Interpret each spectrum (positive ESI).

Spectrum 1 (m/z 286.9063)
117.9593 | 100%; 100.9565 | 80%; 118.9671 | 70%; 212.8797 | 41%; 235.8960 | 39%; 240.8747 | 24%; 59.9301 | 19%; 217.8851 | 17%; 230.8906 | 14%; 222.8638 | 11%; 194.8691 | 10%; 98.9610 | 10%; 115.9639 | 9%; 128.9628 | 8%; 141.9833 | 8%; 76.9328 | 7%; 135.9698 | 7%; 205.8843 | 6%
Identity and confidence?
Likely inorganic or metal-containing ion. Eluted at 1012 s.

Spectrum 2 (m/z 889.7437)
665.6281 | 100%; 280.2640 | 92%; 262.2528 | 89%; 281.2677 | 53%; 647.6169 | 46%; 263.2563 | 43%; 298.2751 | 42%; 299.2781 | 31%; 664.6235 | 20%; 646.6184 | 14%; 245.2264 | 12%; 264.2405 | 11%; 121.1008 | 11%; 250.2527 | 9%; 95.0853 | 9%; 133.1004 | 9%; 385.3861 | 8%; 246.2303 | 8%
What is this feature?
A weak lead: HexCer 44:1;O4, C50H97NO10, [M+NH4]+. Eluted at 1013 s.
Peaks: 664.6235 C42H82NO4+; 280.2640 C18H34NO+; 262.2528 C18H32N+; 250.2527 C17H32N+; 245.2264 C18H29+; 133.1004 C10H13+; 121.1008 C9H13+; 95.0853 C7H11+

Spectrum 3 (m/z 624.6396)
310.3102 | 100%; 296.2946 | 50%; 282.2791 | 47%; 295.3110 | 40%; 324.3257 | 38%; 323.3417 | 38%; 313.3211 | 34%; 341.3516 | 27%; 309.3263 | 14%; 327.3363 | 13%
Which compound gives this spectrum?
Tentative formulas, best first: C39H82N3O2+ 0.20. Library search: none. Eluted at 1013 s.

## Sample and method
Sample origin: Piper
Instrument: Orbitrap ID-X
Preparation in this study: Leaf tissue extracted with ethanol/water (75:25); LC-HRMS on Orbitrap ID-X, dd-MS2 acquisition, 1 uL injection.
Study design: Twenty-seven Piper species were profiled by untargeted LC-HRMS to survey their chemistry, especially alkaloids. Leaf extracts were analysed in data-dependent acquisition mode. Each run is a different species.
Extract: ethanol/water 75:25
Material: leaf
Method: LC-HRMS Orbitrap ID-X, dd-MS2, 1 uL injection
Data set: Piper Plants LC-HRMS Screening
Repository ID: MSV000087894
